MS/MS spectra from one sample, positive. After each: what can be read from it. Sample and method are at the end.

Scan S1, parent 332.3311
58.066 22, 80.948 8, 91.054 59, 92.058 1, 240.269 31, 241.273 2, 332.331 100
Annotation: Likely Benzyl-dimethyl-tetradecylammonium, CCCCCCCCCCCCCC[N+](C)(C)Cc1ccccc1 or a close isomer (C23H42N, [M]+). Likely class: Benzene and substituted derivatives. Observed at 283 s.
Candidates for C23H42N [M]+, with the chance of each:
- Benzyl-dimethyl-tetradecylammonium, CCCCCCCCCCCCCC[N+](C)(C)Cc1ccccc1 (86%)
- something else (14%)
Peak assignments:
- m/z 332.331 C23H42N+ (precursor)
- m/z 240.269 C16H34N+
- m/z 91.054 C7H7+
- m/z 58.066 C3H8N+

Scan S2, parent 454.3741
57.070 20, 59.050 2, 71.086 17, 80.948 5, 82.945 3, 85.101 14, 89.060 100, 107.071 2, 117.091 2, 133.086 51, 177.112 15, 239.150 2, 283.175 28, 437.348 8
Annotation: [M+NH4]+ of C23H48O7; a weak lead is CCCCCCCCCCCOCCOCCOCCOCCOCCOCCO or something close to it. Likely class: Organooxygen compounds. Observed at 278 s.
Candidates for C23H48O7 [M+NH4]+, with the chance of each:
- CCCCCCCCCCCOCCOCCOCCOCCOCCOCCO (67%)
- something else (33%)
Peak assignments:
- m/z 437.348 C23H49O7+
- m/z 283.175 C12H27O7+
- m/z 177.112 C8H17O4+
- m/z 133.086 C6H13O3+
- m/z 89.060 C4H9O2+
- m/z 85.101 C6H13+
- m/z 71.086 C5H11+
- m/z 57.070 C4H9+

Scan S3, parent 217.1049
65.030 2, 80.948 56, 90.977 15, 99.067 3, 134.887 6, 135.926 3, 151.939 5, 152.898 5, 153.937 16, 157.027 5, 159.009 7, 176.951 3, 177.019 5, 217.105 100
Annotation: Likely inorganic or metal-containing ion. Observed at 277 s.

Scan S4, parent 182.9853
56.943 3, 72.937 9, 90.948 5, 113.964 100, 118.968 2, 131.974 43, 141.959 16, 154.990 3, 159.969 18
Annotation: Likely inorganic or metal-containing ion. Observed at 282 s.

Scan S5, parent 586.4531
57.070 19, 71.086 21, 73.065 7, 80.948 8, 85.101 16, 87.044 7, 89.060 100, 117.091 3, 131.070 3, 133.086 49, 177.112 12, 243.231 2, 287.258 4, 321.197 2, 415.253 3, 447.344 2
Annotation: [M+NH4]+ of C29H60O10; a weak lead is CCCCCCCCCCCOCCOCCOCCOCCOCCOCCOCCOCCOCCO or something close to it. Likely class: Organooxygen compounds. Observed at 277 s.
Candidates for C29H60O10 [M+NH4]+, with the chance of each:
- CCCCCCCCCCCOCCOCCOCCOCCOCCOCCOCCOCCOCCO (52%)
- something else (48%)
Peak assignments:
- m/z 287.258 C17H35O3+
- m/z 177.112 C8H17O4+
- m/z 133.086 C6H13O3+
- m/z 89.060 C4H9O2+
- m/z 87.044 C4H7O2+
- m/z 85.101 C6H13+
- m/z 73.065 C4H9O+
- m/z 71.086 C5H11+
- m/z 57.070 C4H9+

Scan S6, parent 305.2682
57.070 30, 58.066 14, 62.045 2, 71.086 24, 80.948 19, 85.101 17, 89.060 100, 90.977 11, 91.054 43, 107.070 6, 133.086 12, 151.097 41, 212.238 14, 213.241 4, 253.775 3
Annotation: [M+H]+ of C17H36O4; a weak lead is 2-[2-(2-undecoxyethoxy)ethoxy]ethanol, CCCCCCCCCCCOCCOCCOCCO or something close to it. Likely class: Organooxygen compounds. Observed at 281 s.
Candidates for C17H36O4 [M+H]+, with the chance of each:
- 2-[2-(2-undecoxyethoxy)ethoxy]ethanol, CCCCCCCCCCCOCCOCCOCCO (65%)
- something else (35%)
Peak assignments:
- m/z 151.097 C6H15O4+
- m/z 107.070 C4H11O3+
- m/z 91.054 C7H7+
- m/z 85.101 C6H13+
- m/z 71.086 C5H11+
- m/z 57.070 C4H9+

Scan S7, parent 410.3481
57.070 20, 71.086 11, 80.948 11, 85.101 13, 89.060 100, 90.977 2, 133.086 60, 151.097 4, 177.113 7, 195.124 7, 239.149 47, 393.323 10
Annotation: [M+NH4]+ of C21H44O6; a weak lead is 2-[2-[2-[2-(2-undecoxyethoxy)ethoxy]ethoxy]ethoxy]ethanol, CCCCCCCCCCCOCCOCCOCCOCCOCCO or something close to it. Likely class: Organooxygen compounds. Observed at 278 s.
Candidates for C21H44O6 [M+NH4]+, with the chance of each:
- 2-[2-[2-[2-(2-undecoxyethoxy)ethoxy]ethoxy]ethoxy]ethanol, CCCCCCCCCCCOCCOCCOCCOCCOCCO (65%)
- CC(C)CCCCCCCCOCCOCCOCCOCCOCCO (5%)
- something else (30%)
Peak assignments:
- m/z 393.323 C21H45O6+
- m/z 239.149 C10H23O6+
- m/z 195.124 C8H19O5+
- m/z 85.101 C6H13+
- m/z 71.086 C5H11+
- m/z 57.070 C4H9+

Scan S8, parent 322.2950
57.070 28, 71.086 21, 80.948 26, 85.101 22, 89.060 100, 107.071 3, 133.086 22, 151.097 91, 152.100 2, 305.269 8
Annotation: Likely 2-[2-(2-undecoxyethoxy)ethoxy]ethanol, CCCCCCCCCCCOCCOCCOCCO or a close isomer (C17H36O4, [M+NH4]+). Likely class: Organooxygen compounds. Observed at 280 s.
Candidates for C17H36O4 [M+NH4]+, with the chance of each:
- 2-[2-(2-undecoxyethoxy)ethoxy]ethanol, CCCCCCCCCCCOCCOCCOCCO (72%)
- something else (28%)
Peak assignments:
- m/z 305.269 C17H37O4+
- m/z 151.097 C6H15O4+
- m/z 85.101 C6H13+
- m/z 71.086 C5H11+
- m/z 57.070 C4H9+

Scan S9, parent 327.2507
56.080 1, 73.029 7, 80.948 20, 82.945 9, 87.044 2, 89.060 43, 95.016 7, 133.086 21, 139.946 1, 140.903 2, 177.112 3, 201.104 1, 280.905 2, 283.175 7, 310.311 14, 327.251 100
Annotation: [M+Na]+ of C17H36O4; a weak lead is 2-[2-(2-undecoxyethoxy)ethoxy]ethanol, CCCCCCCCCCCOCCOCCOCCO or something close to it. Likely class: Organooxygen compounds. Another ion of the same compound would help confirm this. Observed at 280 s.
Peak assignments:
- m/z 327.251 C17H36NaO4+ (precursor)
- m/z 87.044 C4H7O2+
- m/z 73.029 C3H5O2+

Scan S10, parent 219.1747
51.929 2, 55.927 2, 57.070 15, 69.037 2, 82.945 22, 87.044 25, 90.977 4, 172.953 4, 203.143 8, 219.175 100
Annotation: Ion formula probably C15H23O+. Observed at 284 s.

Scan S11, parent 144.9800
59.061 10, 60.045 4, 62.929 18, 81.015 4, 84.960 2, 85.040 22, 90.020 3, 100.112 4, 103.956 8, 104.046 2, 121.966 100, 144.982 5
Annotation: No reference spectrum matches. No formula scored well. Observed at 283 s.

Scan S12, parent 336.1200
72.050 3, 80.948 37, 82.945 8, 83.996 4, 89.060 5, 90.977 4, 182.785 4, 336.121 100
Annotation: The ion is C18H19NNaO4+. Another ion of the same compound would help confirm this. Observed at 280 s.

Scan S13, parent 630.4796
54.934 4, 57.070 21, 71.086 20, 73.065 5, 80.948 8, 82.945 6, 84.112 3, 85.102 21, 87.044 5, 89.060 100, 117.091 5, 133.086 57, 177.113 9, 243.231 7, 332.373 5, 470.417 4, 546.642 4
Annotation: [M+NH4]+ of C31H64O11; a weak lead is CCCCCCCCCCCOCCOCCOCCOCCOCCOCCOCCOCCOCCOCCO or something close to it. Likely class: Organooxygen compounds. Observed at 276 s.
Candidates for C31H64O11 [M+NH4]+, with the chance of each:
- CCCCCCCCCCCOCCOCCOCCOCCOCCOCCOCCOCCOCCOCCO (59%)
- something else (41%)
Peak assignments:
- m/z 243.231 C15H31O2+
- m/z 177.113 C8H17O4+
- m/z 133.086 C6H13O3+
- m/z 117.091 C6H13O2+
- m/z 89.060 C4H9O2+
- m/z 87.044 C4H7O2+
- m/z 85.102 C6H13+
- m/z 73.065 C4H9O+
- m/z 71.086 C5H11+
- m/z 57.070 C4H9+

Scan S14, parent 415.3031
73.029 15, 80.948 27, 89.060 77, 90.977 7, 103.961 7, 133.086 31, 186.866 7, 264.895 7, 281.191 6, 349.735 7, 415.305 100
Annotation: [M+Na]+ of C21H44O6; a weak lead is 2-[2-[2-[2-(2-undecoxyethoxy)ethoxy]ethoxy]ethoxy]ethanol, CCCCCCCCCCCOCCOCCOCCOCCOCCO or something close to it. Likely class: Organooxygen compounds. Another ion of the same compound would help confirm this. Observed at 281 s.
Peak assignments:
- m/z 415.305 C21H44NaO6+ (precursor)
- m/z 73.029 C3H5O2+

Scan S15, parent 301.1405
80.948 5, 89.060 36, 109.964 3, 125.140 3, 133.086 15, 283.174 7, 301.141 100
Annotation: Ion formula probably C16H22NaO4+. A better scan would help confirm this. Observed at 280 s.

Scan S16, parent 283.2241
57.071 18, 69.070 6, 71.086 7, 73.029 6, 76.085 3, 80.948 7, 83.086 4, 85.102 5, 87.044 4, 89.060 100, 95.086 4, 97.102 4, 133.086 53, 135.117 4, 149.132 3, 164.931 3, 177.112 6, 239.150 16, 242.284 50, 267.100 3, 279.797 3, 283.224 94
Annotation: Ion formula probably C15H32NaO3+. Observed at 281 s.
Candidates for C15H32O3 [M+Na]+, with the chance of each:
- 2-(2-undecoxyethoxy)ethanol, CCCCCCCCCCCOCCOCCO (9%)
- something else (91%)
Peak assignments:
- m/z 283.224 C15H32NaO3+ (precursor)
- m/z 97.102 C7H13+
- m/z 85.102 C6H13+
- m/z 73.029 C3H5O2+
- m/z 71.086 C5H11+
- m/z 69.070 C5H9+
- m/z 57.071 C4H9+

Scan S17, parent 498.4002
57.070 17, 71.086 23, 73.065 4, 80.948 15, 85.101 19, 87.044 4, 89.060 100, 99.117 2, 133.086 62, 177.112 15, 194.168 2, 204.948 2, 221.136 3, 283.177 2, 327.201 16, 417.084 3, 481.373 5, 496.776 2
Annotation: [M+NH4]+ of C25H52O8; a weak lead is CCCCCCCCCCCOCCOCCOCCOCCOCCOCCOCCO or something close to it. Likely class: Organooxygen compounds. Observed at 277 s.
Candidates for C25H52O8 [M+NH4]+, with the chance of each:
- CCCCCCCCCCOCC(C)OCCOCCOCCOCCOCCOCCO (30%)
- CCCCCCCCCCCOCCOCCOCCOCCOCCOCCOCCO (12%)
- something else (58%)
Peak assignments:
- m/z 481.373 C25H53O8+
- m/z 327.201 C14H31O8+
- m/z 177.112 C8H17O4+
- m/z 133.086 C6H13O3+
- m/z 89.060 C4H9O2+
- m/z 85.101 C6H13+
- m/z 71.086 C5H11+
- m/z 57.070 C4H9+

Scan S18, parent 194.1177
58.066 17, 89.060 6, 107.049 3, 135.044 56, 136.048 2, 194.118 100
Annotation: C11H16NO2+; most likely C11H16NO2 as [M]+. No structure assigned. Observed at 282 s.
Candidates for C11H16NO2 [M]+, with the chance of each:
- (4-carboxyphenyl)methyl-trimethylazanium, C[N+](C)(C)Cc1ccc(C(=O)O)cc1 (57%)
- (3-carboxyphenyl)methyl-trimethylazanium, C[N+](C)(C)Cc1cccc(C(=O)O)c1 (6%)
- something else (37%)
Peak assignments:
- m/z 194.118 C11H16NO2+ (precursor)
- m/z 135.044 C8H7O2+
- m/z 107.049 C7H7O+
- m/z 58.066 C3H8N+

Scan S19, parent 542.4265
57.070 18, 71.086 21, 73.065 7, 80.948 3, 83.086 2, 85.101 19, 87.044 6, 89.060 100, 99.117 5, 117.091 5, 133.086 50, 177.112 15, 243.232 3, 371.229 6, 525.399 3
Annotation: [M+NH4]+ of C27H56O9; a weak lead is CCCCCCCCCCCOCCOCCOCCOCCOCCOCCOCCOCCO or something close to it. Likely class: Organooxygen compounds. Observed at 278 s.
Candidates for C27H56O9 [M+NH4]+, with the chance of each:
- CCCCCCCCCCCOCCOCCOCCOCCOCCOCCOCCOCCO (61%)
- something else (39%)
Peak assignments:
- m/z 371.229 C16H35O9+
- m/z 177.112 C8H17O4+
- m/z 133.086 C6H13O3+
- m/z 117.091 C6H13O2+
- m/z 99.117 C7H15+
- m/z 89.060 C4H9O2+
- m/z 87.044 C4H7O2+
- m/z 85.101 C6H13+
- m/z 73.065 C4H9O+
- m/z 71.086 C5H11+
- m/z 57.070 C4H9+

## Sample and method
Acquired on: Q Exactive
Preparation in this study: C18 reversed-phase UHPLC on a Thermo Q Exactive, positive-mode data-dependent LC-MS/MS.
Material: standard mix
Method: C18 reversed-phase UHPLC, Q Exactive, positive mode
Run type: standard
Study: EMP 500 Metabolomics
